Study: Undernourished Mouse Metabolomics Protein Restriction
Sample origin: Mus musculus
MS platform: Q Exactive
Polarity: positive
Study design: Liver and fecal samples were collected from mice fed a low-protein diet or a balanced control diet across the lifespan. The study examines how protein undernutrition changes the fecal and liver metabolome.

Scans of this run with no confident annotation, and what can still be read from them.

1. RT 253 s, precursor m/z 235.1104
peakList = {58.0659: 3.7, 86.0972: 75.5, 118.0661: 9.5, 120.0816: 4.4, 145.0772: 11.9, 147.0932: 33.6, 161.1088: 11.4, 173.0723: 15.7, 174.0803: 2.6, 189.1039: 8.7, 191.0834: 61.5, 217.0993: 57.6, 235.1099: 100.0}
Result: Ion formula C12H15N2O3+; adduct and structure open. This scan alone may not settle the call.
Annotated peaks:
  58.0659 C3H8N+
  118.0661 C8H8N+
  120.0816 C8H10N+
  145.0772 C9H9N2+
  147.0932 C9H11N2+
  161.1088 C10H13N2+
  173.0723 C10H9N2O+
  189.1039 C11H13N2O+
  191.0834 C10H11N2O2+
  217.0993 C12H13N2O2+
  235.1099 C12H15N2O3+ precursor

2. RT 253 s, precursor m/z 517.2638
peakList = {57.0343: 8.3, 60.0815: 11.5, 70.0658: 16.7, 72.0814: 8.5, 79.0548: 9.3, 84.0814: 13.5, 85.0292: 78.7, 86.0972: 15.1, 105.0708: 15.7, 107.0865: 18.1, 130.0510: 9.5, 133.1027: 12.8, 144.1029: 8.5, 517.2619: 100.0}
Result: Small ions: 133.1027 C10H13+, 130.0510 C5H8NO3+, 107.0865 C8H11+, 105.0708 C8H9+, 86.0972 C5H12N+, 85.0292 C4H5O2+, 84.0814 C5H10N+, 79.0548 C6H7+, 72.0814 C4H10N+, 70.0658 C4H8N+, 60.0815 C3H10N+, 57.0343 C3H5O+. Often a marker: 86.0972 (leucine or isoleucine immonium), 85.0292 (the acylcarnitine marker), 84.0814 (lysine or pipecolate immonium); isomers are possible.

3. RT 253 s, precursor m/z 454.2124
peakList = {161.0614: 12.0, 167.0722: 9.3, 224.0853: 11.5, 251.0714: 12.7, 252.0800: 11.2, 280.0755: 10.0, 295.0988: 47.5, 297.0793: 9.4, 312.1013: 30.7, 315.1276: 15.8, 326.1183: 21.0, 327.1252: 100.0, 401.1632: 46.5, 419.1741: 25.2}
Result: Ion C22H32NO9+, likely [M+NH4]+ of C22H28O9; structure open. This scan alone may not settle the call.
Annotated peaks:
  161.0614 C10H9O2+
  167.0722 C9H11O3+
  327.1252 C19H19O5+
  401.1632 C22H25O7+
  419.1741 C22H27O8+

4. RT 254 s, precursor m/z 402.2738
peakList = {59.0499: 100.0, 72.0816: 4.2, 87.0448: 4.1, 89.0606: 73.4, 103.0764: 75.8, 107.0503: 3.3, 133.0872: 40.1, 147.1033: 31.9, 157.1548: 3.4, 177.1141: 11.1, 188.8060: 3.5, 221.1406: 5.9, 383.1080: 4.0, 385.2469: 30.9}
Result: [M+NH4]+ of C17H36O9; best candidate, uncertain: COCCOCCOCCOCCOCCOCCOCCOCCO. Likely class: Organooxygen compounds.
Annotated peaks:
  59.0499 C3H7O+
  87.0448 C4H7O2+
  89.0606 C4H9O2+
  103.0764 C5H11O2+
  133.0872 C6H13O3+
  147.1033 C7H15O3+
  177.1141 C8H17O4+
  221.1406 C10H21O5+
  385.2469 C17H37O9+
Ranked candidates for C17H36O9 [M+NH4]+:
  70% COCCOCCOCCOCCOCCOCCOCCOCCO
  30% not listed

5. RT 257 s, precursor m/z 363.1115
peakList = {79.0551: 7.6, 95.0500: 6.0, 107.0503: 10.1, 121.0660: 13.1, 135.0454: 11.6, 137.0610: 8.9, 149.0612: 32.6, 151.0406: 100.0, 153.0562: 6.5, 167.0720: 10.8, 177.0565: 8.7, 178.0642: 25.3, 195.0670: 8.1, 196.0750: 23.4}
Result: Ion C18H19O8+, likely [M+H]+ of C18H18O8; structure open.
Annotated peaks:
  79.0551 C6H7+
  95.0500 C6H7O+
  107.0503 C7H7O+
  121.0660 C8H9O+
  135.0454 C8H7O2+
  137.0610 C8H9O2+
  149.0612 C9H9O2+
  151.0406 C8H7O3+
  153.0562 C8H9O3+
  167.0720 C9H11O3+
  177.0565 C10H9O3+
  195.0670 C10H11O4+
Ranked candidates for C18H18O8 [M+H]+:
  18% COc1cc(C(=O)C(CO)Oc2ccc(C(=O)O)cc2OC)ccc1O (in silico)
  82% not listed

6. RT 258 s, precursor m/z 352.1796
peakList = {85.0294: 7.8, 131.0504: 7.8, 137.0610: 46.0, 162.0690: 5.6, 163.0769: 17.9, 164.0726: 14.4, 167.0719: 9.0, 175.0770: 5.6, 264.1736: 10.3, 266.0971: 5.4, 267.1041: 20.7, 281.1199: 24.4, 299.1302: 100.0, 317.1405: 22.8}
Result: Best ion formula, uncertain: C18H26NO6+. This ion alone may not settle the call.
Annotated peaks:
  85.0294 C4H5O2+
  131.0504 C9H7O+
  137.0610 C8H9O2+
  163.0769 C10H11O2+
  164.0726 C9H10NO2+
  167.0719 C9H11O3+
  175.0770 C11H11O2+
  267.1041 C17H15O3+
  281.1199 C18H17O3+
  299.1302 C18H19O4+
  317.1405 C18H21O5+

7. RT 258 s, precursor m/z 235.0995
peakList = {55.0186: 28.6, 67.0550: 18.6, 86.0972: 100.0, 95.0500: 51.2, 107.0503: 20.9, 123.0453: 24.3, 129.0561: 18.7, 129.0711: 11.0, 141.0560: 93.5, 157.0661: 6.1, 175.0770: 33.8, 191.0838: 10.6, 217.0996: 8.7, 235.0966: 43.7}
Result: Neutral losses: C2H4O2 to 175.0770. Small ions: 129.0711 C10H9+, 67.0550 C5H7+, 55.0186 C3H3O+.

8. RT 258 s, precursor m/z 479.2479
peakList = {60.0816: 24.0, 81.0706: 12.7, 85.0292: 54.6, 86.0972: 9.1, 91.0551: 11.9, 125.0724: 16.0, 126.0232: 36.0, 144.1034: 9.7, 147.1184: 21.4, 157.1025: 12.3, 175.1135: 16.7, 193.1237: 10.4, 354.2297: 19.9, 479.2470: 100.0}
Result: Small ions: 157.1025 C12H13+, 147.1184 C11H15+, 91.0551 C7H7+, 86.0972 C5H12N+, 85.0292 C4H5O2+, 81.0706 C6H9+, 60.0816 C3H10N+. Often a marker: 91.0551 (benzyl or tropylium), 86.0972 (leucine or isoleucine immonium), 85.0292 (the acylcarnitine marker); isomers are possible.

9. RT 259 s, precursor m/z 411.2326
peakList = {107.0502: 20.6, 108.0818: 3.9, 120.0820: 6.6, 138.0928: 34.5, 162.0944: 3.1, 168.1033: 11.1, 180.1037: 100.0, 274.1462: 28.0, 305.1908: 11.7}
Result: Ion C24H31N2O4+, likely [M+H]+ of C24H30N2O4; structure open.
Annotated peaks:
  107.0502 C7H7O+
  120.0820 C8H10N+
  138.0928 C8H12NO+
  168.1033 C9H14NO2+
  180.1037 C10H14NO2+
  274.1462 C16H20NO3+

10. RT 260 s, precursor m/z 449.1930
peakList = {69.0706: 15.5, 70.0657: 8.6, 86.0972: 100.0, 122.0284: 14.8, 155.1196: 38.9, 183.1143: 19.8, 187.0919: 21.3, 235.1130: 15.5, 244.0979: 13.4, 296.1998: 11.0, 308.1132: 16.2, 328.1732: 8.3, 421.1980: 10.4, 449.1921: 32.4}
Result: Neutral losses: CO to 421.1980. Small ions: 86.0972 C5H12N+, 70.0657 C4H8N+, 69.0706 C5H9+. Often a marker: 86.0972 (leucine or isoleucine immonium); isomers are possible. Ranked ion formulas (unconfirmed): C26H29N2O3S+ (score 0.16, explains 96%).

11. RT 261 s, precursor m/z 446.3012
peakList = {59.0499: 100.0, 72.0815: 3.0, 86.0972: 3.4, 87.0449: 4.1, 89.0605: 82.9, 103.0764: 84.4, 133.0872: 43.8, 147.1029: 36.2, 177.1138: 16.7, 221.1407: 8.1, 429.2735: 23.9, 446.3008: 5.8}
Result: Likely nonaethylene glycol monomethyl ether, COCCOCCOCCOCCOCCOCCOCCOCCOCCO (C19H40O10, [M+NH4]+). Likely class: Organooxygen compounds.
Annotated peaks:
  59.0499 C3H7O+
  87.0449 C4H7O2+
  89.0605 C4H9O2+
  103.0764 C5H11O2+ from *CCOCCOC
  133.0872 C6H13O3+
  147.1029 C7H15O3+ from *CCOCCOCCOC
  177.1138 C8H17O4+
  221.1407 C10H21O5+
  429.2735 C19H41O10+
  446.3008 C19H44NO10+ precursor
Ranked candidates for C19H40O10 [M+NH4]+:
  74% nonaethylene glycol monomethyl ether, COCCOCCOCCOCCOCCOCCOCCOCCOCCO
  26% not listed

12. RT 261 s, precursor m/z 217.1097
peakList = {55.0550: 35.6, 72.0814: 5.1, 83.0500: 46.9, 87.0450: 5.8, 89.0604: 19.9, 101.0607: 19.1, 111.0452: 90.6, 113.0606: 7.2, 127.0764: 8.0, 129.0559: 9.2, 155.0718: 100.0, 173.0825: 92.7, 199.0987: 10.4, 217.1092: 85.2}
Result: [M+H]+ of C10H16O5; best candidate, uncertain: Lactone G (AA-DEG), O=C1CCCCC(=O)OCCOCCO1. This scan alone may not settle the call.
Annotated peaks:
  55.0550 C4H7+
  83.0500 C5H7O+
  87.0450 C4H7O2+
  89.0604 C4H9O2+
  101.0607 C5H9O2+
  111.0452 C6H7O2+
  113.0606 C6H9O2+
  127.0764 C7H11O2+
  129.0559 C6H9O3+
  155.0718 C8H11O3+
  173.0825 C8H13O4+
  199.0987 C10H15O4+
  217.1092 C10H17O5+ precursor
Ranked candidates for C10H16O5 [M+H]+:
  56% Lactone G (AA-DEG), O=C1CCCCC(=O)OCCOCCO1
  44% not listed

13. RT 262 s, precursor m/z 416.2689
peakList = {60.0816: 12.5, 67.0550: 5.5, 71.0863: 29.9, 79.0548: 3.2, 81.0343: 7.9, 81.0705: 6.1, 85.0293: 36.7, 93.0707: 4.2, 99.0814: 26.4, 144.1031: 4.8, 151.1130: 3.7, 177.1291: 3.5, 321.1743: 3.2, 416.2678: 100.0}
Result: Tentatively the lipid CAR 14:2;O3 (C21H37NO7, [M+H]+).
Annotated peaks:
  60.0816 C3H10N+
  67.0550 C5H7+
  71.0863 C5H11+
  79.0548 C6H7+
  81.0343 C5H5O+
  81.0705 C6H9+
  85.0293 C4H5O2+
  93.0707 C7H9+
  99.0814 C6H11O+
  144.1031 C7H14NO2+
  151.1130 C10H15O+
  177.1291 C12H17O+
  321.1743 C18H25O5+
  416.2678 C21H38NO7+ precursor

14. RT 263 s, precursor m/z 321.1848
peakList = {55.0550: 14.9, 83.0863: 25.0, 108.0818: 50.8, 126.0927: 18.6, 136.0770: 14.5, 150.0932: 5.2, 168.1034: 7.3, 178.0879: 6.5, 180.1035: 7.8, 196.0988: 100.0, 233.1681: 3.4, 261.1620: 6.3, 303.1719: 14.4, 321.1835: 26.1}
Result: Best ion formula, uncertain: C17H25N2O4+.
Annotated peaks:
  55.0550 C4H7+
  83.0863 C6H11+
  108.0818 C7H10N+
  126.0927 C7H12NO+
  136.0770 C8H10NO+
  150.0932 C9H12NO+
  168.1034 C9H14NO2+
  178.0879 C10H12NO2+
  180.1035 C10H14NO2+
  196.0988 C10H14NO3+
  261.1620 C15H21N2O2+
  303.1719 C17H23N2O3+
  321.1835 C17H25N2O4+ precursor

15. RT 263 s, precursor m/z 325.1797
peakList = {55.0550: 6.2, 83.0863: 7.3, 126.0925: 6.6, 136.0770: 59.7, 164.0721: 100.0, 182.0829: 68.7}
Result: Best ion formula, uncertain: C16H25N2O5+. This ion alone may not settle the call.
Annotated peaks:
  55.0550 C4H7+
  83.0863 C6H11+
  126.0925 C7H12NO+
  136.0770 C8H10NO+
  164.0721 C9H10NO2+
  182.0829 C9H12NO3+

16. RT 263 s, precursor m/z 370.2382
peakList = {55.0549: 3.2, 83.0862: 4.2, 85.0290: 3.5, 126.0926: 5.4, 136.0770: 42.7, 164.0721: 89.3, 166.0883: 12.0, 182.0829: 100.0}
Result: Best ion formula, uncertain: C18H32N3O5+.
Annotated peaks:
  83.0862 C6H11+
  126.0926 C7H12NO+
  136.0770 C8H10NO+
  164.0721 C9H10NO2+
  166.0883 C9H12NO2+
  182.0829 C9H12NO3+

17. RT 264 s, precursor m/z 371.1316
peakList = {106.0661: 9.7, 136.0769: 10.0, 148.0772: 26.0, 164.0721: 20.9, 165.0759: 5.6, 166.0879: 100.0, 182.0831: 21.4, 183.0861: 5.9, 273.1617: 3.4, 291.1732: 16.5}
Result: Best ion formula, uncertain: C16H23N2O6S+. This ion alone may not settle the call.
Annotated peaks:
  106.0661 C7H8N+
  136.0769 C8H10NO+
  148.0772 C9H10NO+
  164.0721 C9H10NO2+
  166.0879 C9H12NO2+
  182.0831 C9H12NO3+
  291.1732 C16H23N2O3+

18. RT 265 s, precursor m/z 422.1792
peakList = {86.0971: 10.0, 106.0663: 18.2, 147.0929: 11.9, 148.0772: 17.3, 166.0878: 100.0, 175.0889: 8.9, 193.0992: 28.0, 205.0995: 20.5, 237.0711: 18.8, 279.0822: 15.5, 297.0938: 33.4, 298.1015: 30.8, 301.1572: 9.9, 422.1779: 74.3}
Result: Small ions: 106.0663 C7H8N+, 86.0971 C5H12N+. Ranked ion formulas (unconfirmed): C20H28N3O5S+ (score 0.13, explains 100%).

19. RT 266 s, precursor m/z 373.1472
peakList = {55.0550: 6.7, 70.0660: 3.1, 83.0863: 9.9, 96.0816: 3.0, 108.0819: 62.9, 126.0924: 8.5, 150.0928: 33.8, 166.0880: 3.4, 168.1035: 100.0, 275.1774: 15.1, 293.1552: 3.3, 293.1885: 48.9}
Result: Neutral losses: SO3 to 293.1885. Small ions: 108.0819 C7H10N+, 83.0863 C6H11+, 55.0550 C4H7+.

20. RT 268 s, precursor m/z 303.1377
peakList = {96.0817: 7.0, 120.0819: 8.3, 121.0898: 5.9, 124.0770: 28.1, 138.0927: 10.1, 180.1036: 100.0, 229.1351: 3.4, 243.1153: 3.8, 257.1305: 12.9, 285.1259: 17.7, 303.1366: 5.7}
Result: Ion C16H19N2O4+, likely [M+H]+ of C16H18N2O4; structure open.
Annotated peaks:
  96.0817 C6H10N+
  120.0819 C8H10N+
  124.0770 C7H10NO+
  138.0927 C8H12NO+
  180.1036 C10H14NO2+
  257.1305 C15H17N2O2+
  285.1259 C16H17N2O3+
  303.1366 C16H19N2O4+ precursor

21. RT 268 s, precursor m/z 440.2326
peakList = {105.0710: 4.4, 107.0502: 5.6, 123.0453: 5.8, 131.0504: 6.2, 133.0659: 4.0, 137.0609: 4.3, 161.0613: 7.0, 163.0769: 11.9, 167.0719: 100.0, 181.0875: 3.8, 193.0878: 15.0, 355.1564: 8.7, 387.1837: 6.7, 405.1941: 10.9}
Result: [M+NH4]+ of C22H30O8; best candidate, uncertain: 5,5'-Dimethoxysecoisolariciresinol, COc1cc(CC(CO)C(CO)Cc2cc(OC)c(O)c(OC)c2)cc(OC)c1O. Likely class: Dibenzylbutane lignans.
Annotated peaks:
  105.0710 C8H9+
  107.0502 C7H7O+
  123.0453 C7H7O2+
  131.0504 C9H7O+
  137.0609 C8H9O2+
  161.0613 C10H9O2+
  163.0769 C10H11O2+
  167.0719 C9H11O3+
  193.0878 C11H13O3+
  355.1564 C21H23O5+
  387.1837 C22H27O6+
  405.1941 C22H29O7+
Ranked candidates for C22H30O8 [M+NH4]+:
  53% 5,5'-Dimethoxysecoisolariciresinol, COc1cc(CC(CO)C(CO)Cc2cc(OC)c(O)c(OC)c2)cc(OC)c1O
  47% not listed

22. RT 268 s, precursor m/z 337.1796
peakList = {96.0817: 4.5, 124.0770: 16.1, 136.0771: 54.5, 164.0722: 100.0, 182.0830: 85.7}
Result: Best ion formula, uncertain: C17H25N2O5+. This ion alone may not settle the call.
Annotated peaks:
  96.0817 C6H10N+
  124.0770 C7H10NO+
  136.0771 C8H10NO+
  164.0722 C9H10NO2+
  182.0830 C9H12NO3+

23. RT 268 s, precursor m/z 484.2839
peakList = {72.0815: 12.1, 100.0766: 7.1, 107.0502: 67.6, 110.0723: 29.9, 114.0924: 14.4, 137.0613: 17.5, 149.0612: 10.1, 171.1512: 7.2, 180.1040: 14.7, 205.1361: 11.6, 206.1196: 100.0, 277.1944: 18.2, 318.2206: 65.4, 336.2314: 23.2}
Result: [M+H]+ of C27H37N3O5; best candidate, uncertain: CC(=O)NCCCCN(CCCNC(=O)CCc1ccc(O)cc1)C(=O)CCc1ccc(O)cc1.
Annotated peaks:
  72.0815 C4H10N+
  100.0766 C5H10NO+
  107.0502 C7H7O+
  110.0723 C5H8N3+
  114.0924 C6H12NO+
  137.0613 C8H9O2+
  149.0612 C9H9O2+
  171.1512 C9H19N2O+
  180.1040 C10H14NO2+
  205.1361 C12H17N2O+
  206.1196 C12H16NO2+
  277.1944 C16H25N2O2+
  318.2206 C18H28N3O2+
  336.2314 C18H30N3O3+
Ranked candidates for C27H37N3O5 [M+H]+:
  63% CC(=O)NCCCCN(CCCNC(=O)CCc1ccc(O)cc1)C(=O)CCc1ccc(O)cc1
  37% not listed

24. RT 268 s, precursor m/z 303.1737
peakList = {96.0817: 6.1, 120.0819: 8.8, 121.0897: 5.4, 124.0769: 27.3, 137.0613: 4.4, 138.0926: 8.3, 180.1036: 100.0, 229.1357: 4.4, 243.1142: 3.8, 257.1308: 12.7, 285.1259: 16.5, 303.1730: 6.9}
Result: Best ion formula, uncertain: C17H23N2O3+.
Annotated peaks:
  96.0817 C6H10N+
  120.0819 C8H10N+
  124.0769 C7H10NO+
  137.0613 C8H9O2+
  138.0926 C8H12NO+
  180.1036 C10H14NO2+
  229.1357 C14H17N2O+
  257.1308 C15H17N2O2+
  303.1730 C17H23N2O3+ precursor

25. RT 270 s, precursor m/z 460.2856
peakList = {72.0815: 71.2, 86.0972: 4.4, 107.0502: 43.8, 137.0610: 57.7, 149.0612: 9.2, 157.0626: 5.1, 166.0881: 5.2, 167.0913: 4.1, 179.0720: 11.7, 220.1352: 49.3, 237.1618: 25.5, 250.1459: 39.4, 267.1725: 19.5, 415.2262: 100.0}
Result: Neutral losses: C2H7N to 415.2262. Small ions: 72.0815 C4H10N+.

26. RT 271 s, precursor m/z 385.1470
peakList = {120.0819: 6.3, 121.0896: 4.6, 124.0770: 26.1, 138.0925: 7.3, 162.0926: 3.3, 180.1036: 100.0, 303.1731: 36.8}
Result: Small ions: 120.0819 C8H10N+. Ranked ion formulas (unconfirmed): C17H25N2O6S+ (score 0.09, explains 95%).

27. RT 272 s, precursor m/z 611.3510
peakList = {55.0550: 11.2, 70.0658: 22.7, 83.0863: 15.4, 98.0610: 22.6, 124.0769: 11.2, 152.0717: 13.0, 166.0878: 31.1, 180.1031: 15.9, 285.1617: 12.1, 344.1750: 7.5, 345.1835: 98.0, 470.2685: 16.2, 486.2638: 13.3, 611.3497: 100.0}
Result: Ion C33H47N4O7+, likely [M+H]+ of C33H46N4O7; structure open. Likely class: Tetrapyrroles and derivatives.
Annotated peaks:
  55.0550 C4H7+
  70.0658 C4H8N+
  83.0863 C6H11+
  98.0610 C5H8NO+
  124.0769 C7H10NO+
  152.0717 C8H10NO2+
  166.0878 C9H12NO2+
  180.1031 C10H14NO2+
  285.1617 C17H21N2O2+
  344.1750 C16H26NO7+
  345.1835 C19H25N2O4+
  470.2685 C26H36N3O5+
  486.2638 C26H36N3O6+
  611.3497 C33H47N4O7+ precursor
Ranked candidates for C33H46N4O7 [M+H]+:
  9% CCC1C(C=C2NC(Cc3[nH]c(CC4NC(=O)C(C(C)O)=C4C)c(C)c3CCC(=O)O)=C(CCC(=O)O)C2C)NC(=O)C1C
  7% CCC1C(CC2=NC(Cc3[nH]c(CC4NC(=O)C(CCO)=C4C)c(C)c3CCC(=O)O)C(CCC(=O)O)=C2C)NC(=O)C1C (in silico)
  4% CCC1=C(C)C(Cc2[nH]c(Cc3[nH]c(CC4NC(=O)C(C)C4CCO)c(C)c3CCC(=O)O)c(CCC(=O)O)c2C)NC1=O (in silico)
  80% not listed

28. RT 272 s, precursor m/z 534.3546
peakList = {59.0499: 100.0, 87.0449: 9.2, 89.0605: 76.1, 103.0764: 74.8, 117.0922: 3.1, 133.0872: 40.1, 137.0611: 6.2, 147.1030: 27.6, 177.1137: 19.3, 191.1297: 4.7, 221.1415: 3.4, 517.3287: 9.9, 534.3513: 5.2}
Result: Likely COCCOCCOCCOCCOCCOCCOCCOCCOCCOCCOCCO (C23H48O12, [M+NH4]+). Likely class: Organooxygen compounds.
Annotated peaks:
  59.0499 C3H7O+
  87.0449 C4H7O2+
  89.0605 C4H9O2+
  103.0764 C5H11O2+ from *CCOCCOC
  133.0872 C6H13O3+
  137.0611 C8H9O2+
  147.1030 C7H15O3+ from *CCOCCOCCOC
  177.1137 C8H17O4+
  191.1297 C9H19O4+ from *CCOCCOCCOCCOC
  517.3287 C23H49O12+
  534.3513 C23H52NO12+ precursor
Ranked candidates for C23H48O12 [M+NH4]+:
  72% COCCOCCOCCOCCOCCOCCOCCOCCOCCOCCOCCO
  28% not listed

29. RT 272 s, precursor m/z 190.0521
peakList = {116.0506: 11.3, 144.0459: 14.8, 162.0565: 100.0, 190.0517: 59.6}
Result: Likely Kynurenic acid, O=C(O)c1cc(=O)c2ccccc2[nH]1 (C10H7NO3, [M+H]+).
Annotated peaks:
  116.0506 C8H6N+
  144.0459 C9H6NO+
  162.0565 C9H8NO2+
  190.0517 C10H8NO3+ precursor
Ranked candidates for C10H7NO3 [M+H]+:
  79% Kynurenic acid, O=C(O)c1cc(=O)c2ccccc2[nH]1
  5% 8-hydroxy-2-quinolinecarboxylic acid, O=C(O)c1ccc2cccc(O)c2n1
  16% not listed
